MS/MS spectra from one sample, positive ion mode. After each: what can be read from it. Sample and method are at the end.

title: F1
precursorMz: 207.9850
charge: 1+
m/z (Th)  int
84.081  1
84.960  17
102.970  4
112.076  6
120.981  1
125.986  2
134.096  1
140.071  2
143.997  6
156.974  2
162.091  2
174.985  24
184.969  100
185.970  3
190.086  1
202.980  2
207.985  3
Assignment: Reads as inorganic or metal-containing ion. Estimated probability 0.80. RT 2.9 min.

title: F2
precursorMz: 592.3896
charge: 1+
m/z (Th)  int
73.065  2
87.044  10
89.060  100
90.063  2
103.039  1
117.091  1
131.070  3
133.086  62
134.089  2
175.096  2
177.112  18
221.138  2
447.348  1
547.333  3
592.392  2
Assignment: Likely formula C26H54O13 ([M+NH4]+, ion C26H58NO13+). Estimated probability 0.77. RT 2.9 min.
Peaks:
87.044 C4H7O2+
89.060 C4H9O2+
177.112 C8H17O4+
592.392 precursor
Possible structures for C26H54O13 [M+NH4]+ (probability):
CCOCCOCCOCCOCCOCCOCCOCCOCCOCCOCCOCCOCCO, p=43%
OCCOCCOCCOCCOCCOCCCCOCCOCCOCCOCCOCCOCCO, p=5%
none of these, p=52%

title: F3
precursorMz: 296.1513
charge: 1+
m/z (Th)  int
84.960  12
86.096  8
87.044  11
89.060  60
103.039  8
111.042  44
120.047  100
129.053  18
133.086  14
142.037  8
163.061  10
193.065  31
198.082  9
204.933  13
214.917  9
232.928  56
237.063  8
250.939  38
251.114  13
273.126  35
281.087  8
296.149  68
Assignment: By mass alone: 103.039 C4H7O3+, 89.060 C4H9O2+, 87.044 C4H7O2+, 86.096 C5H12N+. Often a marker: 89.060 (polyethylene glycol unit); isomers are possible. RT 3.0 min.

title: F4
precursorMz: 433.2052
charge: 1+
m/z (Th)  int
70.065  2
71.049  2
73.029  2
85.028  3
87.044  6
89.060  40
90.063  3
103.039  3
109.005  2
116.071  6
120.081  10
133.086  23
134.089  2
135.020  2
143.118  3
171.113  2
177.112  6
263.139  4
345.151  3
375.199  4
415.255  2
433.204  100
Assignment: By mass alone: 171.113 C8H15N2O2+, 143.118 C7H15N2O+, 120.081 C8H10N+, 116.071 C5H10NO2+, 103.039 C4H7O3+, 89.060 C4H9O2+, 87.044 C4H7O2+, 85.028 C4H5O2+, 70.065 C4H8N+. Often a marker: 120.081 (phenylalanine immonium), 89.060 (polyethylene glycol unit); isomers are possible. RT 3.0 min.

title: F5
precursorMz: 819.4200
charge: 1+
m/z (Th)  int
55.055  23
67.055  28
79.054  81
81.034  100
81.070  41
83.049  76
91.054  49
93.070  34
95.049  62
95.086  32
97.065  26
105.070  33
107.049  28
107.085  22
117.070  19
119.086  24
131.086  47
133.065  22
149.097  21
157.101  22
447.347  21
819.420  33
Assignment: Tentative composition C34H68NaO20+. Another ion of the same compound would help confirm this. Estimated probability 0.62. RT 3.0 min.
Peaks:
55.055 C4H7+
67.055 C5H7+
79.054 C6H7+
81.034 C5H5O+
81.070 C6H9+
83.049 C5H7O+
91.054 C7H7+
93.070 C7H9+
95.049 C6H7O+
95.086 C7H11+
97.065 C6H9O+
105.070 C8H9+
107.049 C7H7O+
107.085 C8H11+
117.070 C9H9+
119.086 C9H11+
131.086 C10H11+
133.065 C9H9O+
149.097 C10H13O+
157.101 C12H13+
447.347 C28H47O4+
819.420 precursor

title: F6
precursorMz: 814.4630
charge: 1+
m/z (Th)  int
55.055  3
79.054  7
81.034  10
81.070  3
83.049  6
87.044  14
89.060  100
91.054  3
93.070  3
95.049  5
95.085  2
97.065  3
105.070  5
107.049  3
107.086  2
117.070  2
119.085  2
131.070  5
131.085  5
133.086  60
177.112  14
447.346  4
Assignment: Likely formula C34H68O20 ([M+NH4]+, ion C34H72NO20+). Estimated probability 0.73. RT 3.0 min.
Peaks:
79.054 C6H7+
81.034 C5H5O+
83.049 C5H7O+
87.044 C4H7O2+
89.060 C4H9O2+
95.049 C6H7O+
105.070 C8H9+
131.070 C6H11O3+
131.085 C10H11+
177.112 C8H17O4+
Possible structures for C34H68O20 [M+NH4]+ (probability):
OCCOCCOCCOCCOCCOCCOCCOCCOCCOCCOCCOCCOCCOCCOC1OC(CO)C(O)C(O)C1O (in silico), p=15%
none of these, p=85%

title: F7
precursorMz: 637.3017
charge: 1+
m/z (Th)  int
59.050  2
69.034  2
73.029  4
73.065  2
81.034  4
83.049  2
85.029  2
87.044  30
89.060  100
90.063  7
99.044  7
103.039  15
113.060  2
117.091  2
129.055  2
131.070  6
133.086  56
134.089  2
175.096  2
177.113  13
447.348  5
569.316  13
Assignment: Tentative composition C37H41N4O6+. The call may need more than this one scan. Estimated probability 0.59. RT 3.0 min.
Peaks:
73.029 C3H5O2+
81.034 C5H5O+
87.044 C4H7O2+
99.044 C5H7O2+
103.039 C4H7O3+
131.070 C6H11O3+
Possible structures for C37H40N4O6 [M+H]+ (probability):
C=Cc1c(C)c2cc3nc(c(CC(=O)OC)c4nc(cc5[nH]c(cc1[nH]2)c(C)c5CC)C(C)=C4C(=O)OC)C(=CCC(=O)OC)C3C, p=14%
none of these, p=86%

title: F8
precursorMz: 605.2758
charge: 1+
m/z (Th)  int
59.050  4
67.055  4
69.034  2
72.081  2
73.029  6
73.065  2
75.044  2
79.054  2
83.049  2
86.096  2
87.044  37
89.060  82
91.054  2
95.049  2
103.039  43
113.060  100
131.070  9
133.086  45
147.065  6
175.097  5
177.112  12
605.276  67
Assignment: By mass alone: 147.065 C6H11O4+, 131.070 C6H11O3+, 113.060 C6H9O2+, 103.039 C4H7O3+, 89.060 C4H9O2+, 87.044 C4H7O2+, 73.029 C3H5O2+. Often a marker: 89.060 (polyethylene glycol unit); isomers are possible. RT 3.0 min.

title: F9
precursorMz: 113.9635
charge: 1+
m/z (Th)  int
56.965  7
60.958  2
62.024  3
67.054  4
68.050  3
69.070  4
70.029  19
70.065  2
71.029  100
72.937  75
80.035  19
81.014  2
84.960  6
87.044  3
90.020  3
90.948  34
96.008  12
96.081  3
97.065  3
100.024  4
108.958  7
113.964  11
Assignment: Unknown. RT 3.0 min.

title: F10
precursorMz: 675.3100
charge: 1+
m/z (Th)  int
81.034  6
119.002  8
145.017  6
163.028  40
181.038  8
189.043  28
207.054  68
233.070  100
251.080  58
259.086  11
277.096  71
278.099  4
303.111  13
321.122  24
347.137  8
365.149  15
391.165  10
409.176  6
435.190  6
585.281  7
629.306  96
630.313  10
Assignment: Precursor loses CH2O2 to 629.306. By mass alone: 81.034 C5H5O+. RT 3.0 min.

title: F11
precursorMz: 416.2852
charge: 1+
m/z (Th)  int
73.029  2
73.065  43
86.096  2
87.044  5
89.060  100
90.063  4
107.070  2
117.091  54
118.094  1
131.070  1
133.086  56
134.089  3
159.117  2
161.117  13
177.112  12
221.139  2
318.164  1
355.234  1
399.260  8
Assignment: [M+NH4]+ of C18H38O9, probably 3,6,9,12,15,18,21,24-octaoxahexacosan-1-ol, CCOCCOCCOCCOCCOCCOCCOCCOCCO. Likely class: Organooxygen compounds. Estimated probability 0.74. RT 3.0 min.
Peaks:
73.065 C4H9O+
87.044 C4H7O2+
89.060 C4H9O2+
117.091 C6H13O2+
161.117 C8H17O3+
177.112 C8H17O4+
399.260 C18H39O9+ (NH3 lost)
Possible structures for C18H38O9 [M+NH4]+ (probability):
3,6,9,12,15,18,21,24-octaoxahexacosan-1-ol, CCOCCOCCOCCOCCOCCOCCOCCOCCO, p=74%
none of these, p=26%

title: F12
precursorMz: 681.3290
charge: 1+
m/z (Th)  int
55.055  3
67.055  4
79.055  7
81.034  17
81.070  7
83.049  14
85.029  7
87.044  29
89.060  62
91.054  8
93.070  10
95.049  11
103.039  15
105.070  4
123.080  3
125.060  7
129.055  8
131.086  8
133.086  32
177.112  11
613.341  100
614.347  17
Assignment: By mass alone: 131.086 C10H11+, 129.055 C6H9O3+, 125.060 C7H9O2+, 103.039 C4H7O3+, 95.049 C6H7O+, 93.070 C7H9+, 91.054 C7H7+, 89.060 C4H9O2+, 87.044 C4H7O2+, 85.029 C4H5O2+, 83.049 C5H7O+, 81.070 C6H9+, 81.034 C5H5O+, 79.055 C6H7+. Often a marker: 89.060 (polyethylene glycol unit); isomers are possible. Candidate ion formulas, none certain: C35H53O11S+, score 0.50; C31H53O16+, score 0.18. RT 3.0 min.

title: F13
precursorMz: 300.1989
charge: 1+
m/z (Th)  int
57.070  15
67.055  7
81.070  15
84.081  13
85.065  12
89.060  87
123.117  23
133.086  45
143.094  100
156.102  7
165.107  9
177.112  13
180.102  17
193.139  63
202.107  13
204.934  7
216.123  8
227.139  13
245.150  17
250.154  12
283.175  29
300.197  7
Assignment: By mass alone: 123.117 C9H15+, 89.060 C4H9O2+, 85.065 C5H9O+, 84.081 C5H10N+, 81.070 C6H9+, 67.055 C5H7+, 57.070 C4H9+. Often a marker: 89.060 (polyethylene glycol unit); isomers are possible. RT 3.1 min.

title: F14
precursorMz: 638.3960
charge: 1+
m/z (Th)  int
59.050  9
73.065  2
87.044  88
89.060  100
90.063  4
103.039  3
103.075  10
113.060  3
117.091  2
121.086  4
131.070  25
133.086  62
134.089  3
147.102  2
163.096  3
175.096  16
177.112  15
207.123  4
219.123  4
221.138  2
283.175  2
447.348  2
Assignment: Likely formula C27H56O15 ([M+NH4]+, ion C27H60NO15+). Estimated probability 0.72. RT 3.1 min.
Peaks:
59.050 C3H7O+
87.044 C4H7O2+
89.060 C4H9O2+
103.075 C5H11O2+
121.086 C5H13O3+
131.070 C6H11O3+
175.096 C8H15O4+
177.112 C8H17O4+
207.123 C9H19O5+

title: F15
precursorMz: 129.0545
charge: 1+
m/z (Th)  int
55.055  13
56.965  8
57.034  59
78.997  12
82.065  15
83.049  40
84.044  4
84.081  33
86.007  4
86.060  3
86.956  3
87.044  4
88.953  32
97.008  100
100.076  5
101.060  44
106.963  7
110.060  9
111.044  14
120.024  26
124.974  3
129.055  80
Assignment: Precursor loses H2O to 111.044, CO to 101.060, CH2O2 to 83.049, C2H2O3 to 55.055. By mass alone: 111.044 C6H7O2+, 101.060 C5H9O2+, 83.049 C5H7O+, 57.034 C3H5O+, 55.055 C4H7+. RT 3.1 min.

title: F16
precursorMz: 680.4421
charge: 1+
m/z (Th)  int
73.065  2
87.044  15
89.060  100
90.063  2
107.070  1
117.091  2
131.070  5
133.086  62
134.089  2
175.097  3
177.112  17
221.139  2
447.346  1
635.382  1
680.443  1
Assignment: Likely formula C30H62O15 ([M+NH4]+, ion C30H66NO15+). Likely class: Organooxygen compounds. Estimated probability 0.87. RT 3.1 min.
Peaks:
87.044 C4H7O2+
89.060 C4H9O2+
131.070 C6H11O3+
177.112 C8H17O4+
680.443 precursor
Possible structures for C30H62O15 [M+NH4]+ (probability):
CCOCCOCCOCCOCCOCCOCCOCCOCCOCCOCCOCCOCCOCCOCCO, p=43%
OCCOCCOCCOCCOCCOCCOCCCCOCCOCCOCCOCCOCCOCCOCCO, p=17%
none of these, p=40%

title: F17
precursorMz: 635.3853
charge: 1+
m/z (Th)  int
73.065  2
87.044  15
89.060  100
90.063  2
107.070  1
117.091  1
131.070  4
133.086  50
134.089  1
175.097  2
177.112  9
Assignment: [M+H]+ of C28H58O15, probably HO-PEG14-OH, OCCOCCOCCOCCOCCOCCOCCOCCOCCOCCOCCOCCOCCOCCO. Estimated probability 0.83. RT 3.1 min.
Peaks:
87.044 C4H7O2+
89.060 C4H9O2+
177.112 C8H17O4+
Possible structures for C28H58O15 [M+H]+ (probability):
HO-PEG14-OH, OCCOCCOCCOCCOCCOCCOCCOCCOCCOCCOCCOCCOCCOCCO, p=83%
none of these, p=17%

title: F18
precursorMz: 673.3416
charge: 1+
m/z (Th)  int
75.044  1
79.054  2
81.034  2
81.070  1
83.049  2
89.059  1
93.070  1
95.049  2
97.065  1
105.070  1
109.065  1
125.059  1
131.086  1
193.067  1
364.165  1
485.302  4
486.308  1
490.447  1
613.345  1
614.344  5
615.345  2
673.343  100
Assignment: Tentative composition C28H58KO15+. Another ion of the same compound would help confirm this. Estimated probability 0.59. RT 3.1 min.
Peaks:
75.044 C3H7O2+
79.054 C6H7+
81.034 C5H5O+
81.070 C6H9+
83.049 C5H7O+
89.059 C4H9O2+
93.070 C7H9+
95.049 C6H7O+
97.065 C6H9O+
105.070 C8H9+
109.065 C7H9O+
125.059 C7H9O2+
131.086 C10H11+
364.165 C18H29KO5+•
673.343 precursor

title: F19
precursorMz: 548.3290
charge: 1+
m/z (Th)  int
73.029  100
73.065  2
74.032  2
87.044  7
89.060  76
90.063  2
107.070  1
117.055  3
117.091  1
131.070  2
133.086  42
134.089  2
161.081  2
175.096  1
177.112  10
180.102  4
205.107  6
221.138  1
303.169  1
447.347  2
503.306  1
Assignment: Likely formula C23H46O13 ([M+NH4]+, ion C23H50NO13+). Likely class: Carboxylic acids and derivatives. Estimated probability 0.88. RT 3.1 min.
Peaks:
73.029 C3H5O2+
87.044 C4H7O2+
89.060 C4H9O2+
177.112 C8H17O4+
205.107 C9H17O5+
Possible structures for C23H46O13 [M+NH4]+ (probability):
O=COCCOCCOCCOCCOCCOCCOCCOCCOCCOCCOCCO (in silico), p=20%
none of these, p=80%

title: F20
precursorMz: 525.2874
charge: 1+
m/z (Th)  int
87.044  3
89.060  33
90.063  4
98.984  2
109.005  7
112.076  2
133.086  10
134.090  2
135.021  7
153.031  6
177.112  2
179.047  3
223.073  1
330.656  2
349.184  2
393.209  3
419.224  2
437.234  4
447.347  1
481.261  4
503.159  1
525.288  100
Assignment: [M+Na]+ of C22H46O12; probably undecaethylene glycol, OCCOCCOCCOCCOCCOCCOCCOCCOCCOCCOCCO or a near isomer. Estimated probability 0.78. RT 3.1 min.
Peaks:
87.044 C4H7O2+
89.060 C4H9O2+
177.112 C8H17O4+
349.184 C14H30NaO8+
393.209 C16H34NaO9+
419.224 C18H36NaO9+
437.234 C18H38NaO10+ (C4H8O2 lost)
481.261 C20H42NaO11+ (C2H4O lost)
525.288 precursor
Possible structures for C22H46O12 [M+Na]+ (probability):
undecaethylene glycol, OCCOCCOCCOCCOCCOCCOCCOCCOCCOCCOCCO, p=36%
none of these, p=64%

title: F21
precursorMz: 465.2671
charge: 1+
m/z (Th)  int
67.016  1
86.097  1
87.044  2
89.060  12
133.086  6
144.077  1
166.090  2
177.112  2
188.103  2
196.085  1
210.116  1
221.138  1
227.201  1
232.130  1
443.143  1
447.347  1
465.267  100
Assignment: Likely formula C20H42O10 ([M+Na]+, ion C20H42NaO10+). Likely class: Organooxygen compounds. Another ion of the same compound would help confirm this. Estimated probability 0.88. RT 3.1 min.
Peaks:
67.016 C2H4NaO+
87.044 C4H7O2+
89.060 C4H9O2+
177.112 C8H17O4+
221.138 C10H21O5+
227.201 C14H27O2+
465.267 precursor

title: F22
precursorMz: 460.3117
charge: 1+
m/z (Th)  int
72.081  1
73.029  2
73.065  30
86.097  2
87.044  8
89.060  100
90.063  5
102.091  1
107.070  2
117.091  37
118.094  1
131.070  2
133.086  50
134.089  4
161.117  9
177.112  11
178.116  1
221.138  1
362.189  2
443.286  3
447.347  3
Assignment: [M+NH4]+ of C20H42O10, probably PEG-10EO, CCOCCOCCOCCOCCOCCOCCOCCOCCOCCO. Likely class: Organooxygen compounds. Estimated probability 0.74. RT 3.2 min.
Peaks:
73.065 C4H9O+
87.044 C4H7O2+
89.060 C4H9O2+
117.091 C6H13O2+
161.117 C8H17O3+
177.112 C8H17O4+
Possible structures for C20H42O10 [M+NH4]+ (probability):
PEG-10EO, CCOCCOCCOCCOCCOCCOCCOCCOCCOCCO, p=74%
none of these, p=26%

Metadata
Organism: Homo sapiens
Mass spectrometer: Q Exactive
Study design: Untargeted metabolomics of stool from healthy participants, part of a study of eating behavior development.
Extract: ethanol-water (9:1)
Material: stool
Method: C18 RP-UHPLC, Q Exactive, positive mode
Clinical group: healthy
Project: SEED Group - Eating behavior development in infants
Tags: Metabolomics
MassIVE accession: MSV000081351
